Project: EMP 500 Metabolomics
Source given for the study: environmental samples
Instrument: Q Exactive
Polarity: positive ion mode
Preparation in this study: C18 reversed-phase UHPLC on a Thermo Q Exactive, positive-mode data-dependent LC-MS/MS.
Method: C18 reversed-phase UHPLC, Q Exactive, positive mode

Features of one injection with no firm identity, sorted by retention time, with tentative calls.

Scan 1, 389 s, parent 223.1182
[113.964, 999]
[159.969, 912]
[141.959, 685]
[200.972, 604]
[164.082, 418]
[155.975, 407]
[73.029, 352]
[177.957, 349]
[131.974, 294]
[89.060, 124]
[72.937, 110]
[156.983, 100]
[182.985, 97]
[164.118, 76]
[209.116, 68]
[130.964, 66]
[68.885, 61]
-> Best ion formula, uncertain: C9H19O6+. Some main peaks are unassigned, so the spectrum may be mixed.

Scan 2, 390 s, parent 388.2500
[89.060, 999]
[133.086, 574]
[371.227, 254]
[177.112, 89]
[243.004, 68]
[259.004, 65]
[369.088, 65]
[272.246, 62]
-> Small ions: 89.060 C4H9O2+. Often a marker: 89.060 (polyethylene glycol unit); isomers are possible. Tentative formulas, best first: C20H38NO4S+ (72% of fragment height).

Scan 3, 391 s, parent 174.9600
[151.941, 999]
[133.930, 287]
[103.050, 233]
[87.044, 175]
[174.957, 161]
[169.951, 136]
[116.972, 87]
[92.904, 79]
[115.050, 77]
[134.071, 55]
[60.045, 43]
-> Likely inorganic or metal-containing ion. Confidence 0.80.

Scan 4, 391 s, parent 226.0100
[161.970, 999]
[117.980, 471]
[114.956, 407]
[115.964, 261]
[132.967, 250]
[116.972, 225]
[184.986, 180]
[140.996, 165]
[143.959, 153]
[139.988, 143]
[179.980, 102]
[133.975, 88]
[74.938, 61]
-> Likely inorganic or metal-containing ion. Confidence 0.80.

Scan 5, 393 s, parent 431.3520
[167.070, 999] (C9H11O3+)
[431.351, 354] (precursor)
[89.060, 230]
[57.070, 205] (C4H9+)
[71.086, 200] (C5H11+)
[151.075, 197] (C9H11O2+)
[133.086, 112]
[207.101, 97] (C12H15O3+)
[95.085, 78] (C7H11+)
[189.090, 66] (C12H13O2+)
[165.054, 60] (C9H9O3+)
[203.107, 54] (C13H15O2+)
[85.101, 54] (C6H13+)
[179.070, 53] (C10H11O3+)
[143.932, 53]
[141.913, 45]
-> Best ion formula, uncertain: C28H47O3+. Confidence 0.73.
Ranked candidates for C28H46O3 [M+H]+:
CC(=CCC1=C(O)C(C)=C(C)C(=O)C1=O)CCCC(C)CCCC(C)CCCC(C)C (14%)
CC1=C(C)C2=C(CCC(C)(CCCC(C)CCCC(C)CCCC(C)C)O2)C(=O)C1=O (10%)
COC1=C(CC=C(C)CCCC(C)CCCC(C)CCCC(C)C)C(=O)C(C)=CC1=O (6%)
other (70%)

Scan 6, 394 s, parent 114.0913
[114.091, 999] (precursor)
[83.061, 103]
[72.081, 102] (C4H10N+)
[79.054, 53] (C6H7+)
[96.081, 52] (C6H10N+)
[74.097, 30]
[70.065, 25] (C4H8N+)
[58.066, 19] (C3H8N+)
[72.045, 18] (C3H6NO+)
[73.076, 16]
[55.055, 16] (C4H7+)
[97.065, 12] (C6H9O+)
[69.070, 12] (C5H9+)
[68.050, 9] (C4H6N+)
[96.044, 9]
[67.030, 8]
[57.927, 8]
[54.034, 8] (C3H4N+)
[109.150, 7]
[59.061, 7]
[52.974, 6]
-> Ion C6H12NO+, likely [M+H]+ of C6H11NO; structure open. Confidence 0.74.
Ranked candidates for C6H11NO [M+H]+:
Caprolactam, OC1=NCCCCC1 (38%)
3-iminohexan-2-one, CCCC(=N)C(C)=O (4%)
other (58%)

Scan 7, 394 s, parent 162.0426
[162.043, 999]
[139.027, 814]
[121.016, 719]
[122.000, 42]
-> Likely calcium adduct ion: CaC2H10N4O2+. Confidence 0.67.

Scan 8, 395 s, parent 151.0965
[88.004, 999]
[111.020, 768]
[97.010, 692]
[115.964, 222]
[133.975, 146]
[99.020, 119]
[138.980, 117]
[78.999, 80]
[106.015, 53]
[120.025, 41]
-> The ion is C6H15O4+. Some main peaks are unassigned, so the spectrum may be mixed.

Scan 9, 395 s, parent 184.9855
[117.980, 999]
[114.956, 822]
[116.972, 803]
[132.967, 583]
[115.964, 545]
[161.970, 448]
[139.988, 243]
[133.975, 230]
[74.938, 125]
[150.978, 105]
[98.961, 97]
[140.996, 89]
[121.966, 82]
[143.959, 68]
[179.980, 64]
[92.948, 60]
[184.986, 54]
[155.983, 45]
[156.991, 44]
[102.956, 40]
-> Likely inorganic or metal-containing ion. Confidence 0.80.

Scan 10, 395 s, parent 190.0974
[190.097, 999] (precursor)
[121.966, 547]
[125.071, 360] (C6H9N2O+)
[107.060, 358] (C6H7N2+)
[84.044, 207] (C4H6NO+)
[144.982, 117]
[148.087, 97] (C8H10N3+)
[66.034, 77] (C4H4N+)
[150.055, 70]
[130.025, 65]
[149.082, 51]
[104.045, 31]
[103.955, 29]
[123.972, 28]
[149.071, 27] (C8H9N2O+)
-> The ion is C10H12N3O+. Confidence 0.99.
Ranked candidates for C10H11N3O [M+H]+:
Cc1cc(C)n2c(=O)cc(C)nc2n1 (in silico) (12%)
other (88%)

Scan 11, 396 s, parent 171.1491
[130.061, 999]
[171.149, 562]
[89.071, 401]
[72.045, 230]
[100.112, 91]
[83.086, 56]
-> Ion C9H19N2O+, likely [M+H]+ of C9H18N2O; structure open.

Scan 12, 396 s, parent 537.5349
[282.279, 999] (C18H36NO+)
[281.295, 355] (C18H37N2+)
[299.305, 233] (C18H39N2O+)
[537.530, 53] (precursor)
[283.281, 49]
-> [M+H]+ of C34H68N2O2; a weak lead is N-[2-(hexadecanoylamino)ethyl]hexadecanamide, CCCCCCCCCCCCCCCC(=O)NCCNC(=O)CCCCCCCCCCCCCCC or something close to it. Class: Fatty Acyls. Confidence 0.68.
Ranked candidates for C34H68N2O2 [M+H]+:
N-[2-(hexadecanoylamino)ethyl]hexadecanamide, CCCCCCCCCCCCCCCC(=O)NCCNC(=O)CCCCCCCCCCCCCCC (68%)
other (32%)

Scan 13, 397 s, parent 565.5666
[282.278, 999] (C18H36NO+)
[310.309, 817] (C20H40NO+)
[309.326, 264] (C20H41N2+)
[299.306, 257] (C18H39N2O+)
[281.294, 239] (C18H37N2+)
[565.569, 196] (precursor)
[327.337, 195] (C20H43N2O+)
[59.050, 65] (C3H7O+)
[311.315, 54]
[184.883, 44]
[110.878, 41]
[102.881, 41]
-> [M+H]+ of C36H72N2O2; probably N-[2-(hexadecanoylamino)ethyl]octadecanamide, CCCCCCCCCCCCCCCCCC(=O)NCCNC(=O)CCCCCCCCCCCCCCC or a near isomer. Class: Fatty Acyls. Confidence 0.73.
Ranked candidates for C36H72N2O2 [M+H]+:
N-[2-(hexadecanoylamino)ethyl]octadecanamide, CCCCCCCCCCCCCCCCCC(=O)NCCNC(=O)CCCCCCCCCCCCCCC (73%)
other (27%)

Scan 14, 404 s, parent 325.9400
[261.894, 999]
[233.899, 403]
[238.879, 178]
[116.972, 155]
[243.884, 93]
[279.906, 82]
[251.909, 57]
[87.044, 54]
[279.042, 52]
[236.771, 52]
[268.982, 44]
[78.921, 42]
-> Likely inorganic or metal-containing ion. Confidence 0.80.

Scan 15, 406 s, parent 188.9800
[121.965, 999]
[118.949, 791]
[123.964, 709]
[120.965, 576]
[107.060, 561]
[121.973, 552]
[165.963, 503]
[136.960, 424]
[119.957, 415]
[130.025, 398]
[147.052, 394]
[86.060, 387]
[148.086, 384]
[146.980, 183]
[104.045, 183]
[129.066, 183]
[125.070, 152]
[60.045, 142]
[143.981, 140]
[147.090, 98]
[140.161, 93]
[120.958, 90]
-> Likely inorganic or metal-containing ion. Confidence 0.80.

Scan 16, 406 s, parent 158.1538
[158.154, 999] (precursor)
[102.091, 243] (C5H12NO+)
[135.982, 196]
[100.076, 182] (C5H10NO+)
[99.080, 139] (C6H11O+)
[121.966, 72]
[60.045, 53] (C2H6NO+)
[117.959, 33]
[99.092, 32]
[57.071, 31] (C4H9+)
[116.071, 28]
[57.945, 28]
[116.045, 28]
-> Ion C9H20NO+, likely [M+H]+ of C9H19NO; structure open. Confidence 0.85.

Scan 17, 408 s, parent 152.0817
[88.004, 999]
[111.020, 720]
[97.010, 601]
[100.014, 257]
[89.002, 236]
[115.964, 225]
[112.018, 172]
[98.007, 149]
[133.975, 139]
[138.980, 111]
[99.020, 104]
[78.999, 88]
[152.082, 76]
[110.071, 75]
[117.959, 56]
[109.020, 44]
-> Best ion formula, uncertain: C7H10N3O+. A better scan would help confirm this. Some main peaks are unassigned, so the spectrum may be mixed.

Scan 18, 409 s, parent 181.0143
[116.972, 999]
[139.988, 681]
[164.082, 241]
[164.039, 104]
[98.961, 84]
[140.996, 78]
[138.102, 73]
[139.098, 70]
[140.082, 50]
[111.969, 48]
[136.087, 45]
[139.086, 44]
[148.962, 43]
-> Likely inorganic or metal-containing ion. A better scan would help confirm this. Confidence 0.78.

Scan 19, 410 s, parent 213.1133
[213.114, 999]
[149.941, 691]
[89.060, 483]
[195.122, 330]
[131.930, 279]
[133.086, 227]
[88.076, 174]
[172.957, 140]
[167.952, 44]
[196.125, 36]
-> Likely inorganic or metal-containing ion. A better scan would help confirm this. Confidence 0.78.

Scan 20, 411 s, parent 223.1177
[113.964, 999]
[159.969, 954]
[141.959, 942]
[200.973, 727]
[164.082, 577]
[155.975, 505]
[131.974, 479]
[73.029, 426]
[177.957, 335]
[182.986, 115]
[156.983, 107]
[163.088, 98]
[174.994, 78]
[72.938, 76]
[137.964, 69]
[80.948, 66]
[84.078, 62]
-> Best ion formula, uncertain: C9H19O6+. Some main peaks are unassigned, so the spectrum may be mixed.

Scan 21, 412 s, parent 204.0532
[162.043, 999] (C6H9KN3+)
[139.027, 123] (C4H8KN2O+)
[121.016, 81] (C4H6KN2+)
[162.103, 44]
-> Ion C8H11KN3O+, likely [M+K]+ of C8H11N3O; structure open. Class: Organonitrogen compounds. This ion alone may not settle the call. Confidence 0.89.

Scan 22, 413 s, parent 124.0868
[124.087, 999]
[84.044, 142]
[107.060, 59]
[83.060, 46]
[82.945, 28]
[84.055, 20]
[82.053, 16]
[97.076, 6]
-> The ion is C6H10N3+.
